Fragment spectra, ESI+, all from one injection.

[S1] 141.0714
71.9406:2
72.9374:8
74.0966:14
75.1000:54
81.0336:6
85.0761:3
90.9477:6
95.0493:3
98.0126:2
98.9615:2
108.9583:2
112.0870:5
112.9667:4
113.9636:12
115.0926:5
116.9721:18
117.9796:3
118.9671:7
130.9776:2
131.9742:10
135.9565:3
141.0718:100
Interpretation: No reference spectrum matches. Formula: undetermined. It comes off at 81 s.

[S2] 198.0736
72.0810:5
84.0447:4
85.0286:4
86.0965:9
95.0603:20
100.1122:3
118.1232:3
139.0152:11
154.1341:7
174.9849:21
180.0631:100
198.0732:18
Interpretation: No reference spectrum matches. Ranked ion formulas (unconfirmed): C7H13NNaO4+ (score 0.27, explains 47%). Losses from the precursor: H2O to 180.0631. Fragments with one fitting formula: 95.0603 C5H7N2+, 86.0965 C5H12N+. It comes off at 85 s.

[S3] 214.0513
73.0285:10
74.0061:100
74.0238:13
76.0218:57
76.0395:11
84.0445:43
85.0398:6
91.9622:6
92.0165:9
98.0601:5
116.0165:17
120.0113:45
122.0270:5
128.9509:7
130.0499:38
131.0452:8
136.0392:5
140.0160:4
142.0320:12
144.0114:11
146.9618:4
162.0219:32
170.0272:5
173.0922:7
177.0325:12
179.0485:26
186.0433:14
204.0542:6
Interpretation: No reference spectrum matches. Formula: undetermined. Fragments with one fitting formula: 130.0499 C5H8NO3+, 76.0395 C2H6NO2+, 74.0238 C2H4NO2+, 73.0285 C3H5O2+. It comes off at 86 s.

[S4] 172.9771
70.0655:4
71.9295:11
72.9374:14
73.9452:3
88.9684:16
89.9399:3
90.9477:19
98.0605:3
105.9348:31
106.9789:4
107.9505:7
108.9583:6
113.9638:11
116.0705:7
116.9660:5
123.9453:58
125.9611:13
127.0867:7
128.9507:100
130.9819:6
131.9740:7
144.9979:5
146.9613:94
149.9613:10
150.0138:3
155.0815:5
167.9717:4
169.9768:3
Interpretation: Reads as inorganic or metal-containing ion. It comes off at 86 s.

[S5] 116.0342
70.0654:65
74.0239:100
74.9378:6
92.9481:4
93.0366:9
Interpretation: Ion formula probably C4H6NO3+. The call may need more than this one scan. It comes off at 84 s.
Candidates for C4H5NO3 [M+H]+, with the chance of each: 3-aminooxolane-2,5-dione, NC1CC(=O)OC1=O, p=16% | 4-oxoazetidine-2-carboxylic acid, O=C1CC(C(=O)O)N1, p=4% | not listed, p=80%
Assigned peaks: 74.0239: C2H4NO2+ loss of C2H2O

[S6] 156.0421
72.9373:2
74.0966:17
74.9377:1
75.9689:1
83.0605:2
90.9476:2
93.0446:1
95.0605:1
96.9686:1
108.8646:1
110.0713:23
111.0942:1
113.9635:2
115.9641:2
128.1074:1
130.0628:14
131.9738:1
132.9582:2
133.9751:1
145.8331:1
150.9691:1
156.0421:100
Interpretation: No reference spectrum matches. Formula: undetermined. It comes off at 79 s.

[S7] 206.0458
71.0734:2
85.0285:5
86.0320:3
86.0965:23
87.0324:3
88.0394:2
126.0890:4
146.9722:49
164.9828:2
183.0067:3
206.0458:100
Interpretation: [M+Na]+ of C5H13NO4S, probably choline sulfate, C[N+](C)(C)CCOS(=O)(=O)[O-]. Class: Organic sulfuric acids and derivatives. It comes off at 79 s.
Candidates for C5H13NO4S [M+Na]+, with the chance of each: choline sulfate, C[N+](C)(C)CCOS(=O)(=O)[O-], p=80% | not listed, p=20%
Assigned peaks: 206.0458: precursor | 146.9722: C2H4NaO4S+ loss of C3H9N | 126.0890: C5H13NNaO+ (piece *OCC[N+](C)(C)C) | 86.0965: C5H12N+ loss of HNaO4S | 85.0285: C4H5O2+ loss of CH8NNaO2S

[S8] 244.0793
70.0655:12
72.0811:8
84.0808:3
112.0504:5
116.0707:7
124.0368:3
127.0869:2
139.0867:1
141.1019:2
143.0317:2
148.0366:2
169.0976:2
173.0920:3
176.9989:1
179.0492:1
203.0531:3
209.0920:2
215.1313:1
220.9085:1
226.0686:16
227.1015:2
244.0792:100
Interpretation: Tentatively N-acetylglucosamine, CC(=O)NC1C(O)OC(CO)C(O)C1O or a related isomer (C8H15NO6, [M+Na]+). It comes off at 81 s.
Candidates for C8H15NO6 [M+Na]+, with the chance of each: N-acetylglucosamine, CC(=O)NC1C(O)OC(CO)C(O)C1O, p=34% | N-Acetyl-D-Mannosamine, CC(=O)NC(C=O)C(O)C(O)C(O)CO, p=12% | not listed, p=54%
Assigned peaks: 244.0792: precursor | 226.0686: C8H13NNaO5+ loss of H2O | 203.0531: C6H12NaO6+ loss of C2H3N | 143.0317: C4H8NaO4+ loss of C4H7NO2 | 124.0368: C4H7NNaO2+ loss of C4H8O4 | 116.0707: C5H10NO2+ loss of C3H5NaO4 | 84.0808: C5H10N+ loss of C3H5NaO6 | 72.0811: C4H10N+ loss of C4H5NaO6 | 70.0655: C4H8N+ loss of C4H7NaO6

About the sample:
Organisms in the study include: Penicillium, Ampelomyces
Instrument: Q Exactive
Preparation in this study: Fungal mycelium culture extract, LC-MS/MS on Q Exactive with Scherzo column and inclusion list for leucinostatins and streptomycins; inter-sample blank injections.
Run details: method: Q Exactive, Scherzo column; time: 1 week; material: fungal mycelium culture extract
Project: Fungal symbiont annotation validation
Repository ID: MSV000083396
